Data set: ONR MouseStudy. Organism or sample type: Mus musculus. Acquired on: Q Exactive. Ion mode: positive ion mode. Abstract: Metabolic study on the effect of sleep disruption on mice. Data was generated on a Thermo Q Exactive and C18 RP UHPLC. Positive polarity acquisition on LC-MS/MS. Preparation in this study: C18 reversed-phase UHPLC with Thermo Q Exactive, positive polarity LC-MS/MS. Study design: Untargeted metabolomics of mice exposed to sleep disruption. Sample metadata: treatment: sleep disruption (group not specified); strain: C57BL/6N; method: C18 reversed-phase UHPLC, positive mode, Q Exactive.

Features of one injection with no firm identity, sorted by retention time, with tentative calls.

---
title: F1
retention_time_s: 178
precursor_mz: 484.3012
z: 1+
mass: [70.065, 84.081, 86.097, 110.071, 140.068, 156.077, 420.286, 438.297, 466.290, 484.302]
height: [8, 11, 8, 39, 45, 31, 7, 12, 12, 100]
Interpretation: C24H42N3O7+; most likely C24H41N3O7 as [M+H]+. No structure assigned. Likely class: Carboxylic acids and derivatives. This scan alone may not settle the call. Confidence 0.77.
Peaks: 70.065: C4H8N+; 84.081: C5H10N+; 86.097: C5H12N+; 110.071: C5H8N3+; 156.077: C6H10N3O2+; 420.286: C23H38N3O4+ loss of CH2O2 + H2O; 438.297: C23H40N3O5+ loss of CH2O2; 466.290: C24H40N3O6+ loss of H2O; 484.302: C24H42N3O7+ precursor

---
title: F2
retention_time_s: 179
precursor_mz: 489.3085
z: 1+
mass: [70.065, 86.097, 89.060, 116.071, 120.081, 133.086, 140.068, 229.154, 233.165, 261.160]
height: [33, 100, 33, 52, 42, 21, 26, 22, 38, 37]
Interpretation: C26H41N4O5+; most likely C26H40N4O5 as [M+H]+. No structure assigned. This scan alone may not settle the call. Confidence 0.90.
Peaks: 70.065: C4H8N+; 86.097: C5H12N+; 116.071: C5H10NO2+; 120.081: C8H10N+; 229.154: C11H21N2O3+; 233.165: C14H21N2O+; 261.160: C15H21N2O2+

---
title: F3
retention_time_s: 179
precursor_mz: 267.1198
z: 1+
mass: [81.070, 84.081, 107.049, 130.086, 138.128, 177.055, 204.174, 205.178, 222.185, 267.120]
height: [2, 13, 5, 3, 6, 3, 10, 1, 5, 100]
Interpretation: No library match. Formula: undetermined. Fragments with one fitting formula: 84.081 C5H10N+, 81.070 C6H9+.

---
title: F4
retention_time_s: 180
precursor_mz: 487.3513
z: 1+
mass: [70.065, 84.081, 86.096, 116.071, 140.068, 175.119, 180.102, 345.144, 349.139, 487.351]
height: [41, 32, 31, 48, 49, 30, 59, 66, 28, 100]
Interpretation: Ion formula probably C27H48N2NaO4+. This ion alone may not settle the call. Confidence 0.59.
Peaks: 70.065: C4H8N+; 84.081: C5H10N+; 86.096: C5H12N+; 116.071: C5H10NO2+; 140.068: C5H11NNaO2+; 180.102: C10H14NO2+; 487.351: C27H48N2NaO4+ precursor

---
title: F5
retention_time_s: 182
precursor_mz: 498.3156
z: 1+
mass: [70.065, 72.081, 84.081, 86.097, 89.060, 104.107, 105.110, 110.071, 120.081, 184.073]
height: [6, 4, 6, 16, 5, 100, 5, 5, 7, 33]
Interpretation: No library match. Formula: undetermined. Fragments with one fitting formula: 120.081 C8H10N+, 104.107 C5H14NO+, 89.060 C4H9O2+, 86.097 C5H12N+, 84.081 C5H10N+, 70.065 C4H8N+.

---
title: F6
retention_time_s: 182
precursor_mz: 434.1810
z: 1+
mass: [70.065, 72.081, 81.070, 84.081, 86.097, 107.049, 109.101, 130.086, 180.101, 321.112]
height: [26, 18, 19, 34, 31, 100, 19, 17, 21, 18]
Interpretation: Ion formula probably C22H28NO8+. This scan alone may not settle the call. Confidence 0.89.
Peaks: 81.070: C6H9+; 107.049: C7H7O+; 109.101: C8H13+; 180.101: C10H14NO2+; 321.112: C20H17O4+

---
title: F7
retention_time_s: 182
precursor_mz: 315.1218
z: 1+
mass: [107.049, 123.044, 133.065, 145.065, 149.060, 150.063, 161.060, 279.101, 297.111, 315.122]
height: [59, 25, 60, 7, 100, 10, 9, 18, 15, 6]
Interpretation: C18H19O5+; most likely C18H18O5 as [M+H]+. No structure assigned. Likely class: Furanoid lignans. Confidence 0.97.
Chance of each structure for C18H18O5 [M+H]+: 4-Hydroxyenterolactone, O=C1OCC(Cc2cccc(O)c2)C1Cc1ccc(O)c(O)c1 0.23; 4'-Hydroxyenterolactone, O=C1OCC(Cc2ccc(O)c(O)c2)C1Cc1cccc(O)c1 0.20; 5-Hydroxyenterolactone, O=C1OCC(Cc2cccc(O)c2)C1Cc1cc(O)cc(O)c1 0.06; 2'-Hydroxyenterolactone, O=C1OCC(Cc2cccc(O)c2O)C1Cc1cccc(O)c1 0.05; something else 0.46
Peaks: 107.049: C7H7O+; 123.044: C7H7O2+; 133.065: C9H9O+; 145.065: C10H9O+; 149.060: C9H9O2+; 161.060: C10H9O2+; 279.101: C18H15O3+ loss of 2 H2O; 297.111: C18H17O4+ loss of H2O; 315.122: C18H19O5+ precursor

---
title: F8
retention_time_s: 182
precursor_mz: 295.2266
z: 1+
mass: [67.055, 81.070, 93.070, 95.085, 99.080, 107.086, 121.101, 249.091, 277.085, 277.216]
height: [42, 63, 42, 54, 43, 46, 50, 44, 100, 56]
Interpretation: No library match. Formula: undetermined. Neutral losses: H2O to 277.216. Fragments with one fitting formula: 107.086 C8H11+, 95.085 C7H11+, 93.070 C7H9+, 81.070 C6H9+, 67.055 C5H7+.

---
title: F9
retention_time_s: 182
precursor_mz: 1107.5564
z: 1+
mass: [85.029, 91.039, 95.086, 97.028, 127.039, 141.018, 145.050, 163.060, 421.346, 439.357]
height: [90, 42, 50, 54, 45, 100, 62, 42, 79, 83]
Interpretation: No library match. Formula: undetermined. Fragments with one fitting formula: 127.039 C6H7O3+, 95.086 C7H11+, 91.039 C3H7O3+, 85.029 C4H5O2+.

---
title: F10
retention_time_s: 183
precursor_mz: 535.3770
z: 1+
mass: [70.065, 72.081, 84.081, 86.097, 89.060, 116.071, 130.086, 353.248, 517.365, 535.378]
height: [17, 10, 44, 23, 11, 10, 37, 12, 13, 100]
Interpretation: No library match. Formula: undetermined. Neutral losses: H2O to 517.365. Fragments with one fitting formula: 116.071 C5H10NO2+, 89.060 C4H9O2+, 86.097 C5H12N+, 84.081 C5H10N+, 72.081 C4H10N+, 70.065 C4H8N+.

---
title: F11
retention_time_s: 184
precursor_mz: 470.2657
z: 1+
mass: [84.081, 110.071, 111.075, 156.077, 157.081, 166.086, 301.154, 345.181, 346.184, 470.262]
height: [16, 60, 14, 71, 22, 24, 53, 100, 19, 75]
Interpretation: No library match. Formula: undetermined. Fragments with one fitting formula: 84.081 C5H10N+.

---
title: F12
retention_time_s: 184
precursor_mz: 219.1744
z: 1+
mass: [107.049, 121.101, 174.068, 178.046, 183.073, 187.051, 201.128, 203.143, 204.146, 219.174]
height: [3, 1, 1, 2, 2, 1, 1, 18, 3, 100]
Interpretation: Ion formula probably C15H23O+. Confidence 0.74.
Chance of each structure for C15H22O [M+H]+: 3,5-Di-tert-butylbenzaldehyde, CC(C)(C)c1cc(C=O)cc(C(C)(C)C)c1 0.38; something else 0.62
Peaks: 107.049: C7H7O+; 203.143: C14H19O+ loss of CH4; 219.174: C15H23O+ precursor

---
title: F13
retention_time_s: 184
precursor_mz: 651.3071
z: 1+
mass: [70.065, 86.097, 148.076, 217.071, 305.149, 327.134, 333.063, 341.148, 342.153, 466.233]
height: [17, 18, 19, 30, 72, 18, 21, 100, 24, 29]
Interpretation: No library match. Formula: undetermined. Fragments with one fitting formula: 86.097 C5H12N+, 70.065 C4H8N+.

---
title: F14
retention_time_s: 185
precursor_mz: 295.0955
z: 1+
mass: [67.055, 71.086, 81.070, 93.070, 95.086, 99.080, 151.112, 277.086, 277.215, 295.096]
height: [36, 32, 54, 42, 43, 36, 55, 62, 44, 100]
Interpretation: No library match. Ranked ion formulas (unconfirmed): C10H19N2O6S+ (90% of fragment height); C13H16ClN4O2+ (90% of fragment height). Neutral losses: H2O to 277.086. Fragments with one fitting formula: 151.112 C10H15O+, 95.086 C7H11+, 93.070 C7H9+, 81.070 C6H9+, 71.086 C5H11+, 67.055 C5H7+.

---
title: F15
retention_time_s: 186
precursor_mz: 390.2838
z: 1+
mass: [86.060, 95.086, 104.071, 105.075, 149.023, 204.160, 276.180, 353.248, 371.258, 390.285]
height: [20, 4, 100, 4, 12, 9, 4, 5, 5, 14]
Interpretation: Ion formula probably C20H40NO6+. This scan alone may not settle the call. Confidence 0.61.
Peaks: 149.023: C8H5O3+; 204.160: C10H22NO3+; 390.285: C20H40NO6+ precursor

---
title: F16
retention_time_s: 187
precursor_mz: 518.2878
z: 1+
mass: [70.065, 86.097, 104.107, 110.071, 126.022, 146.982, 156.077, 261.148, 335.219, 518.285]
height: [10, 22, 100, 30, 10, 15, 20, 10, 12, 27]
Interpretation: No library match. Formula: undetermined. Fragments with one fitting formula: 104.107 C5H14NO+, 86.097 C5H12N+, 70.065 C4H8N+.

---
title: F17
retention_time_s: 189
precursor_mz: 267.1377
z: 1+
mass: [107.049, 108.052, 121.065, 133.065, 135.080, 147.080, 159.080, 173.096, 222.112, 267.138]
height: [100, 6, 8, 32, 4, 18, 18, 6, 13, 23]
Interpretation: C18H19O2+; most likely C18H18O2 as [M+H]+. No structure assigned. Confidence 0.78.
Chance of each structure for C18H18O2 [M+H]+: 4b,5,6,10b,11,12-hexahydrochrysene-2,8-diol, Oc1ccc2c(c1)CCC1c3ccc(O)cc3CCC21 0.08; Oc1ccc2c(c1)CCC1(C2)Cc2ccc(O)cc2C1 0.05; Oc1ccc2c(c1)CC1(CC2)Cc2ccc(O)cc2C1 0.04; something else 0.83
Peaks: 107.049: C7H7O+; 121.065: C8H9O+; 133.065: C9H9O+; 135.080: C9H11O+; 147.080: C10H11O+; 159.080: C11H11O+; 173.096: C12H13O+ loss of C6H6O; 267.138: C18H19O2+ precursor

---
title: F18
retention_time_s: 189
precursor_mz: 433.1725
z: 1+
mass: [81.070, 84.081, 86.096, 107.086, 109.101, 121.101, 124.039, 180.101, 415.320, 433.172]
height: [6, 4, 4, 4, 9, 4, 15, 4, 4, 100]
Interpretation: [M+Na]+ of C23H26N2O5; best candidate, uncertain: COc1cc(C=CC(=O)NCCCCNC(=O)C=Cc2ccc(O)cc2)ccc1O. Likely class: Cinnamic acids and derivatives. This ion alone may not settle the call. Confidence 0.66.
Peaks: 81.070: C6H9+; 84.081: C5H10N+; 86.096: C5H12N+; 107.086: C8H11+; 109.101: C8H13+; 124.039: C6H6NO2+; 180.101: C10H14NO2+; 433.172: C23H26N2NaO5+ precursor

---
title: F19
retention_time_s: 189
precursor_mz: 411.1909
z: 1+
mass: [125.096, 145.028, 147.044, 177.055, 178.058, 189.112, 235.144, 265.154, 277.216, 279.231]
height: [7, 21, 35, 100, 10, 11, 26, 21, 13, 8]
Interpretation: Likely COc1cc(C=CC(=O)NCCCCNC(=O)C=Cc2ccc(O)cc2)ccc1O (C23H26N2O5, [M+H]+). Likely class: Cinnamic acids and derivatives. Confidence 0.71.
Chance of each structure for C23H26N2O5 [M+H]+: COc1cc(C=CC(=O)NCCCCNC(=O)C=Cc2ccc(O)cc2)ccc1O 0.71; Coumaroyl feruloylputrescine, COc1cc(C=CC(=O)N(CCCCN)C(=O)C=Cc2ccc(O)cc2)ccc1O 0.04; something else 0.25
Peaks: 125.096: C8H13O+; 145.028: C9H5O2+; 147.044: C9H7O2+ coumaroyl acylium; 177.055: C10H9O3+ feruloyl acylium; 189.112: C9H17O4+; 235.144: C13H19N2O2+ from *NCCCCNC(=O)C=Cc1ccc(O)cc1; 265.154: C14H21N2O3+

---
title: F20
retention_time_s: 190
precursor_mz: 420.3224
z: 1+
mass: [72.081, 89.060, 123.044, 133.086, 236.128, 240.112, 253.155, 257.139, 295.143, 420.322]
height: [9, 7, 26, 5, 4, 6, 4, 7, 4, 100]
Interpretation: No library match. Formula: undetermined. Fragments with one fitting formula: 89.060 C4H9O2+, 72.081 C4H10N+.

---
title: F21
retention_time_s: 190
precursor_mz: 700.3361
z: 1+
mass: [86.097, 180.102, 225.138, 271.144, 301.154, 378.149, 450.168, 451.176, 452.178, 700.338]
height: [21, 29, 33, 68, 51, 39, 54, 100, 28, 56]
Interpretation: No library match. Formula: undetermined. Fragments with one fitting formula: 86.097 C5H12N+.

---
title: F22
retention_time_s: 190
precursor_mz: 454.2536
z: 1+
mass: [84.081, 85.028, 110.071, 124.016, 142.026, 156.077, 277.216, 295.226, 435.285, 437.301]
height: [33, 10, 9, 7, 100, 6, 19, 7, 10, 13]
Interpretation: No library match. Ranked ion formulas (unconfirmed): C22H36N3O7+ (89% of fragment height). Fragments with one fitting formula: 85.028 C4H5O2+, 84.081 C5H10N+.

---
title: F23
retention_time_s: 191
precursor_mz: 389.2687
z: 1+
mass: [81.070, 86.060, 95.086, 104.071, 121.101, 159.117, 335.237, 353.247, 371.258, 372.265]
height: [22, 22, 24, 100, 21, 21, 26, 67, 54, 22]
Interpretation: Ion formula probably C24H37O4+. Confidence 0.74.
Peaks: 81.070: C6H9+; 95.086: C7H11+; 159.117: C12H15+; 335.237: C24H31O+ loss of 3 H2O; 353.247: C24H33O2+ loss of 2 H2O; 371.258: C24H35O3+ loss of H2O; 372.265: C24H36O3+•

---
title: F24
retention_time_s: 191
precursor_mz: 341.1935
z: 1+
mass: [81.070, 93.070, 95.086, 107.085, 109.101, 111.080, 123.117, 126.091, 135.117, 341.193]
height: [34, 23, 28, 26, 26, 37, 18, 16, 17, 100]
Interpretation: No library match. Formula: undetermined. Fragments with one fitting formula: 135.117 C10H15+, 123.117 C9H15+, 109.101 C8H13+, 107.085 C8H11+, 95.086 C7H11+, 93.070 C7H9+, 81.070 C6H9+.

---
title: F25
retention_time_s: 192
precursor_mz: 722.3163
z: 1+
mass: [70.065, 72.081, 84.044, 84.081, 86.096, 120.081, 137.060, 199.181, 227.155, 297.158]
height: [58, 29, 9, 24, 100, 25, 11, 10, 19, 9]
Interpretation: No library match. Formula: undetermined. Fragments with one fitting formula: 120.081 C8H10N+, 86.096 C5H12N+, 84.081 C5H10N+, 84.044 C4H6NO+, 72.081 C4H10N+, 70.065 C4H8N+.

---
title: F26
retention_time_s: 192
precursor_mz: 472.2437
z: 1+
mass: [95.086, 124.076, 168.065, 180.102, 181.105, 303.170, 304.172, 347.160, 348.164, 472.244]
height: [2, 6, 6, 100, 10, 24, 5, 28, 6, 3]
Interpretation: Ion formula probably C25H34N3O6+. This ion alone may not settle the call. Confidence 0.65.
Peaks: 124.076: C7H10NO+; 168.065: C8H10NO3+; 180.102: C10H14NO2+; 303.170: C17H23N2O3+; 347.160: C18H23N2O5+; 472.244: C25H34N3O6+ precursor

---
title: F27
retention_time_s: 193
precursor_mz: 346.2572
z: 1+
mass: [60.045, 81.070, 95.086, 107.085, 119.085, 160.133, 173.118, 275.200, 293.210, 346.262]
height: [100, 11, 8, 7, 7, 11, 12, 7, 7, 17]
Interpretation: Ion formula probably C18H36NO5+. This scan alone may not settle the call. Confidence 0.66.
Peaks: 60.045: C2H6NO+; 81.070: C6H9+; 95.086: C7H11+; 107.085: C8H11+; 119.085: C9H11+; 160.133: C8H18NO2+; 173.118: C9H17O3+; 275.200: C18H27O2+ loss of H9NO3; 293.210: C18H29O3+ loss of 2 H2O + NH3; 346.262: C18H36NO5+ precursor

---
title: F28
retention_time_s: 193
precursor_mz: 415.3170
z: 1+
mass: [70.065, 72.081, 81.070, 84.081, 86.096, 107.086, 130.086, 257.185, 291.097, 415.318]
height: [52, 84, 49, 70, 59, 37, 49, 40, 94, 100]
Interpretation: C22H43N2O5+; most likely C22H42N2O5 as [M+H]+. No structure assigned. Confidence 0.79.
Peaks: 70.065: C4H8N+; 72.081: C4H10N+; 81.070: C6H9+; 84.081: C5H10N+; 86.096: C5H12N+; 107.086: C8H11+; 130.086: C6H12NO2+; 257.185: C13H25N2O3+; 415.318: C22H43N2O5+ precursor

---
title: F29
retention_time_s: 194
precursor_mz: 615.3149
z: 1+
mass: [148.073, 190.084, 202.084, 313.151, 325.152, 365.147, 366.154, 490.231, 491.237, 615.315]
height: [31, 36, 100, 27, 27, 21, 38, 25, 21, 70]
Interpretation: [M+Na]+ of C33H44N4O6; best candidate, uncertain: Urobilinogen, CCC1=C(C)C(Cc2[nH]c(Cc3[nH]c(CC4NC(=O)C(C)=C4CC)c(C)c3CCC(=O)O)c(CCC(=O)O)c2C)NC1=O. Confidence 0.64.
Chance of each structure for C33H44N4O6 [M+Na]+: Urobilinogen, CCC1=C(C)C(Cc2[nH]c(Cc3[nH]c(CC4NC(=O)C(C)=C4CC)c(C)c3CCC(=O)O)c(CCC(=O)O)c2C)NC1=O 0.64; CCC1=C(C)C(Cc2[nH]c(Cc3[nH]c(CC4NC(=O)C(CC)=C4C)c(C)c3CCC(=O)O)c(CCC(=O)O)c2C)NC1=O 0.04; something else 0.32
Peaks: 148.073: C7H11NNaO+; 190.084: C9H13NNaO2+; 202.084: C10H13NNaO2+; 490.231: C26H33N3NaO5+; 491.237: C26H34N3NaO5+•; 615.315: C33H44N4NaO6+ precursor

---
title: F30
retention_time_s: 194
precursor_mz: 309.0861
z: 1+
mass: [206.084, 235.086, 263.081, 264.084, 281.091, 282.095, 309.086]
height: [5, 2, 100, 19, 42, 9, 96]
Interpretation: Likely Flazin, O=C(O)c1cc2c([nH]c3ccccc32)c(-c2ccc(CO)o2)n1 (C17H12N2O4, [M+H]+). Confidence 0.75.
Chance of each structure for C17H12N2O4 [M+H]+: Flazin, O=C(O)c1cc2c([nH]c3ccccc32)c(-c2ccc(CO)o2)n1 0.75; something else 0.25
Peaks: 263.081: C16H11N2O2+ loss of CH2O2; 281.091: C16H13N2O3+ loss of CO; 309.086: C17H13N2O4+ precursor

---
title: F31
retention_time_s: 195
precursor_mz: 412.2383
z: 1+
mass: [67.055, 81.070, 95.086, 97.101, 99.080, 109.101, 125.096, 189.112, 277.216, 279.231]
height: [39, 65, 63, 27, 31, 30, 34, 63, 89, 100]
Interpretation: C18H38NO7S+; most likely C18H34O7S as [M+NH4]+. No structure assigned. Confidence 0.85.
Peaks: 67.055: C5H7+; 81.070: C6H9+; 95.086: C7H11+; 97.101: C7H13+; 99.080: C6H11O+; 109.101: C8H13+; 125.096: C8H13O+; 189.112: C9H17O4+

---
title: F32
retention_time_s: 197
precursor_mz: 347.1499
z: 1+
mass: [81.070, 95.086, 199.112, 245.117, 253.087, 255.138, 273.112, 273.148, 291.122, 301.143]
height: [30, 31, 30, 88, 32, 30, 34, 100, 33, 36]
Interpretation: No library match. Formula: undetermined. Fragments with one fitting formula: 95.086 C7H11+, 81.070 C6H9+.

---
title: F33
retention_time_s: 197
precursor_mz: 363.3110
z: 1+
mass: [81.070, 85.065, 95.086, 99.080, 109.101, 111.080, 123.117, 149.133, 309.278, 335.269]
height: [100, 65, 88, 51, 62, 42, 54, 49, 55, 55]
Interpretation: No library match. Formula: undetermined. Fragments with one fitting formula: 149.133 C11H17+, 123.117 C9H15+, 109.101 C8H13+, 95.086 C7H11+, 85.065 C5H9O+, 81.070 C6H9+.

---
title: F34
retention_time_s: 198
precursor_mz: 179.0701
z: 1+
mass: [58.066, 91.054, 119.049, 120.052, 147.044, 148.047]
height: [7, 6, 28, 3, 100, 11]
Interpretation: [M+H]+ of C10H10O3; best candidate, uncertain: Methyl 4-hydroxycinnamate, COC(=O)C=Cc1ccc(O)cc1. Likely class: Cinnamic acids and derivatives. Confidence 0.53.
Chance of each structure for C10H10O3 [M+H]+: Methyl 4-hydroxycinnamate, COC(=O)C=Cc1ccc(O)cc1 0.53; methyl (2E)-3-(3-hydroxyphenyl)acrylate, COC(=O)C=Cc1cccc(O)c1 0.04; something else 0.43
Peaks: 91.054: C7H7+ loss of C3H4O3; 119.049: C8H7O+ loss of C2H4O2; 147.044: C9H7O2+ loss of CH4O
